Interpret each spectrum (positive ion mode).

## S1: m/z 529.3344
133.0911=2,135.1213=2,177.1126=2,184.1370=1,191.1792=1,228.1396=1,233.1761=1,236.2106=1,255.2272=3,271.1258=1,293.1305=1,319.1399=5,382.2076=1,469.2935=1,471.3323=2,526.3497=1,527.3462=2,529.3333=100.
The ion is C26H50NaO9+. This scan alone may not settle the call. RT 415 s.

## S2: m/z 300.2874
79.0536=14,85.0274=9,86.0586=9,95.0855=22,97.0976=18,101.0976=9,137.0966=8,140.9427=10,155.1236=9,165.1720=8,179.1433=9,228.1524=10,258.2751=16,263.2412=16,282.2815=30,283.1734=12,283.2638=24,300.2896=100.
The ion is C18H38NO2+. This scan alone may not settle the call. RT 404 s.

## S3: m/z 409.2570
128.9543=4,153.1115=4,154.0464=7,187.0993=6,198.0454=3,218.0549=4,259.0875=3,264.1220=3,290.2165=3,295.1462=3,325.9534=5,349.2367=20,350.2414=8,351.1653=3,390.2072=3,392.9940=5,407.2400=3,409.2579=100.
Ion formula probably C21H38NaO6+. This scan alone may not settle the call. RT 402 s.

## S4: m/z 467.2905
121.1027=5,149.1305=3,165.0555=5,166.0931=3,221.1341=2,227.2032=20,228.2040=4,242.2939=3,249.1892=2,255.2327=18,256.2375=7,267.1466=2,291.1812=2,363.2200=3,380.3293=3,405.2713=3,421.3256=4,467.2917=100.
Ion formula probably C31H40NaO2+. This scan alone may not settle the call. RT 407 s.

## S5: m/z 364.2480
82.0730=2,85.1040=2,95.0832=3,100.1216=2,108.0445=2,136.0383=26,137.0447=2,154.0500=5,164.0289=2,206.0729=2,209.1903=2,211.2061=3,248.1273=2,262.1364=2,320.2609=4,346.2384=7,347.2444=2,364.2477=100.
C21H34NO4+; most likely C21H33NO4 as [M+H]+. No structure assigned. Class: Benzene and substituted derivatives. (p = 0.84). RT 411 s.
Assigned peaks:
  108.0445 = C6H6NO+
  136.0383 = C7H6NO2+
  154.0500 = C7H8NO3+
  209.1903 = C14H25O+
  211.2061 = C14H27O+
  248.1273 = C14H18NO3+
  346.2384 = C21H32NO3+ loss of H2O
  364.2477 = C21H34NO4+ precursor
Candidates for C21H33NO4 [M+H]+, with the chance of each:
  2-hydroxy-5-(tetradecanoylamino)benzoic acid, CCCCCCCCCCCCCC(=O)Nc1ccc(O)c(C(=O)O)c1: 15%
  2-hydroxy-4-(tetradecanoylamino)benzoic acid, CCCCCCCCCCCCCC(=O)Nc1ccc(C(=O)O)c(O)c1: 5%
  none of these: 80%

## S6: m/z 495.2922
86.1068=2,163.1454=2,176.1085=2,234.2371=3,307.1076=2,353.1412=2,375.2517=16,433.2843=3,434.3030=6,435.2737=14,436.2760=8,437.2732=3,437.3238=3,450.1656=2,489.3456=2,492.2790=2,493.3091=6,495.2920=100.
Ion formula probably C25H44NaO8+. RT 401 s.

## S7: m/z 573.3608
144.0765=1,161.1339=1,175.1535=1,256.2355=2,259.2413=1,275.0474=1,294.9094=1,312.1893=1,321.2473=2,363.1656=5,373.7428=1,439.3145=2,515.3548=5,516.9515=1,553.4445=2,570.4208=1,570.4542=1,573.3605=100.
The ion is C28H54NaO10+. This scan alone may not settle the call. RT 414 s.

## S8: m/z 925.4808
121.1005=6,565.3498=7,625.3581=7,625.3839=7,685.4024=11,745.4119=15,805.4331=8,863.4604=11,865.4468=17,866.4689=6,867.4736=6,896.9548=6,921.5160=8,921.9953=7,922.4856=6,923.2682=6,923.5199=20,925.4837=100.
By mass alone: 121.1005 C9H13+. No confident formula. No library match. RT 405 s.

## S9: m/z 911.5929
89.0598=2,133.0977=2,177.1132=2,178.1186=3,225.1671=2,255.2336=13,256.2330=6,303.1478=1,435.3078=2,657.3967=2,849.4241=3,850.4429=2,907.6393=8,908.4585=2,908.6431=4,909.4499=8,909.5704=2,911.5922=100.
Ion formula probably C62H80NaO4+. This ion alone may not settle the call. RT 407 s.

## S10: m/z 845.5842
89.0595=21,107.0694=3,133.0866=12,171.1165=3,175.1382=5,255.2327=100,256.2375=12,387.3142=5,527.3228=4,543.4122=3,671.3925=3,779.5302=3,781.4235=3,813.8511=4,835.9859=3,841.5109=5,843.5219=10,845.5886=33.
[M+H]+ of C42H84O16; a weak lead is CCCCCCCCCCCCCC(=O)OCCOCCOCCOCCOCCOCCOCCOCCOCCOCCOCCOCCOCCOCCO or something close to it. This scan alone may not settle the call. (p = 0.56). RT 408 s.
Assigned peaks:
  89.0595 = C4H9O2+
  133.0866 = C6H13O3+
  255.2327 = C16H31O2+
  845.5886 = C42H85O16+ precursor
Candidates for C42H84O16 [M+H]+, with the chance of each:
  CCCCCCCCCCCCCC(=O)OCCOCCOCCOCCOCCOCCOCCOCCOCCOCCOCCOCCOCCOCCO: 56%
  none of these: 44%

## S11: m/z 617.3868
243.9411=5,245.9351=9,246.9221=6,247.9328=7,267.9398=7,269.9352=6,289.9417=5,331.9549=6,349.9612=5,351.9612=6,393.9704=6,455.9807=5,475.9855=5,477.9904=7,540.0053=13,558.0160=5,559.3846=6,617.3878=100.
Ion formula probably C30H58NaO11+. This scan alone may not settle the call. RT 412 s.

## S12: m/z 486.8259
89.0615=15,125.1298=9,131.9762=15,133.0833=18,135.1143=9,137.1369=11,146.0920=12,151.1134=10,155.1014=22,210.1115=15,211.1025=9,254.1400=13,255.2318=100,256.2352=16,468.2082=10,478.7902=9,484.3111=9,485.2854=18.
No confident formula. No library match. RT 406 s.

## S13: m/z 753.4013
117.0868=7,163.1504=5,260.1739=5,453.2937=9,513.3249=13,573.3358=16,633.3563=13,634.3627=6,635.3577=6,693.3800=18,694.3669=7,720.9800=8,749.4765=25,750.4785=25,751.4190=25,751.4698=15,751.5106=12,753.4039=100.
Losses from the precursor: C2H4O2 to 693.3800, C6H12O6 to 573.3358. No confident formula. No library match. RT 401 s.

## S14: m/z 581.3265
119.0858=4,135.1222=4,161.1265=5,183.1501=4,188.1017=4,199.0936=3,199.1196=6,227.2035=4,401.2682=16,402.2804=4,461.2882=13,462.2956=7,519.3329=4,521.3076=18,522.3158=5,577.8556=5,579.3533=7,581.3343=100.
By mass alone: 119.0858 C9H11+. No confident formula. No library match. RT 402 s.

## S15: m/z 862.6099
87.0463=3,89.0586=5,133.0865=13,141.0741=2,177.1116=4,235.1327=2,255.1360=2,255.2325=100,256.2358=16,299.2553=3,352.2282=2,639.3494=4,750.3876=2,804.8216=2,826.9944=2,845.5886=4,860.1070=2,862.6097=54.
[M+NH4]+ of C42H84O16; probably CCCCCCCCCCCCCC(=O)OCCOCCOCCOCCOCCOCCOCCOCCOCCOCCOCCOCCOCCOCCO or a near isomer. Class: Fatty Acyls. (p = 0.75). RT 407 s.
Assigned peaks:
  89.0586 = C4H9O2+
  133.0865 = C6H13O3+
  255.2325 = C16H31O2+
  862.6097 = C42H88NO16+ precursor
Candidates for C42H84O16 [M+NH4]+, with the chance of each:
  CCCCCCCCCCCCCC(=O)OCCOCCOCCOCCOCCOCCOCCOCCOCCOCCOCCOCCOCCOCCO: 75%
  none of these: 25%

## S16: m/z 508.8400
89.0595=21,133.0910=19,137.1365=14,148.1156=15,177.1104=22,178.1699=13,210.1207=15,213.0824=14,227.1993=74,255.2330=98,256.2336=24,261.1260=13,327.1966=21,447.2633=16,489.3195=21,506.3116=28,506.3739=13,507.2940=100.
By mass alone: 89.0595 C4H9O2+. No confident formula. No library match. RT 405 s.

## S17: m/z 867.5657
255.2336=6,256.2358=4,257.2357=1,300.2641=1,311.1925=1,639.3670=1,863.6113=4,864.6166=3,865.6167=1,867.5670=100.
Ion formula probably C42H84NaO16+. This ion alone may not settle the call. RT 408 s.

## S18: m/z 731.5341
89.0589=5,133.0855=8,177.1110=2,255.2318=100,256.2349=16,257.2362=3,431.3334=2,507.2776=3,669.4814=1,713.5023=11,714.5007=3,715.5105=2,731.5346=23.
Ion formula probably C37H77O13+. What was isolated is the M+2 isotope of that ion. (p = 0.68). RT 411 s.

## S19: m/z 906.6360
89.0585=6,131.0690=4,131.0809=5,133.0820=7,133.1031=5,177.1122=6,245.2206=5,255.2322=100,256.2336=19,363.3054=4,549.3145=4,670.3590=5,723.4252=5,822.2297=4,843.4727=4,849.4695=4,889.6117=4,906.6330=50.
Tentatively Menaquinone-4, CC(C)=CCCC(C)=CCCC(C)=CCCC(C)=CCC1=C(C)C(=O)c2ccccc2C1=O (C31H40O2, [2M+NH4]+). This ion alone may not settle the call. (p = 0.52). RT 406 s.
Assigned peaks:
  131.0690 = C6H11O3+
  255.2322 = C16H31O2+
  363.3054 = C27H39+
  906.6330 = C62H84NO4+ precursor

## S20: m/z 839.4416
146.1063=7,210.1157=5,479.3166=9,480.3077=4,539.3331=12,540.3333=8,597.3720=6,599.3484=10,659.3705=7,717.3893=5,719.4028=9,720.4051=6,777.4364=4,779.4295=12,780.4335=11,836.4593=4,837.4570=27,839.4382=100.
Ion formula probably C41H68NaO16+. This scan alone may not settle the call. RT 404 s.

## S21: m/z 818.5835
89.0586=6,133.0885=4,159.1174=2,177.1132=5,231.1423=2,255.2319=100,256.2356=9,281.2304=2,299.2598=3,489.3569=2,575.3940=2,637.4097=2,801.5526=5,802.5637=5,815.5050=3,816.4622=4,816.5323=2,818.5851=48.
[M+NH4]+ of C40H80O15; probably CCCCCCCCCCCCCC(=O)OCCOCCOCCOCCOCCOCCOCCOCCOCCOCCOCCOCCOCCO or a near isomer. Class: Fatty Acyls. (p = 0.76). RT 410 s.
Assigned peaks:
  89.0586 = C4H9O2+
  255.2319 = C16H31O2+
  801.5526 = C40H81O15+ loss of NH3
  818.5851 = C40H84NO15+ precursor
Candidates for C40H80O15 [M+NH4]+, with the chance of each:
  CCCCCCCCCCCCCC(=O)OCCOCCOCCOCCOCCOCCOCCOCCOCCOCCOCCOCCOCCO: 76%
  none of these: 24%

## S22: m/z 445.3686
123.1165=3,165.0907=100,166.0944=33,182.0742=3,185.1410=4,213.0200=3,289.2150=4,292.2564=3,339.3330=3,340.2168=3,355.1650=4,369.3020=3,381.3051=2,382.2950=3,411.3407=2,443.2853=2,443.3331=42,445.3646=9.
C29H49O3+; most likely C29H48O3 as [M+H]+. No structure assigned. This scan alone may not settle the call. (p = 0.77). RT 400 s.
Assigned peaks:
  165.0907 = C10H13O2+
  445.3646 = C29H49O3+ precursor

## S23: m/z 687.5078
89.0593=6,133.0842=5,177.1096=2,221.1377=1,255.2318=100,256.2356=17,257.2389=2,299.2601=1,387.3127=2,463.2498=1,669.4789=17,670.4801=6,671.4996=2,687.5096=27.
Ion formula probably C35H73O12+. What was isolated is the M+2 isotope of that ion. (p = 0.62). RT 412 s.

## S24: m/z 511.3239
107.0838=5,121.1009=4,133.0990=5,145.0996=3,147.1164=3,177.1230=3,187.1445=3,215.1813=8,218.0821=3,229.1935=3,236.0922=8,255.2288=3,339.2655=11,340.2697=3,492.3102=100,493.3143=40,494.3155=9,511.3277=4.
C31H44NO5+; most likely C31H45NO6 as [M+H-H2O]+. No structure assigned. Class: Steroids and steroid derivatives. What was isolated is the M+1 isotope of that ion. (p = 0.80). RT 402 s.

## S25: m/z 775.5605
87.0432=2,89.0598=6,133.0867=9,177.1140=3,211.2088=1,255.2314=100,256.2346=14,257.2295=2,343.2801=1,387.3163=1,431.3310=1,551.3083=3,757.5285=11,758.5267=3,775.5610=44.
Ion formula probably C39H81O14+. What was isolated is the M+2 isotope of that ion. (p = 0.60). RT 410 s.

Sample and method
Organism or sample type: Homo sapiens
Acquired on: maXis
Study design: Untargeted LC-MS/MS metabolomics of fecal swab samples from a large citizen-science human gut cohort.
Material: feces
Clinical group: unhealthy (not otherwise specified)
Extract: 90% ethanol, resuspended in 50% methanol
Project: AmericanGut3K dataset
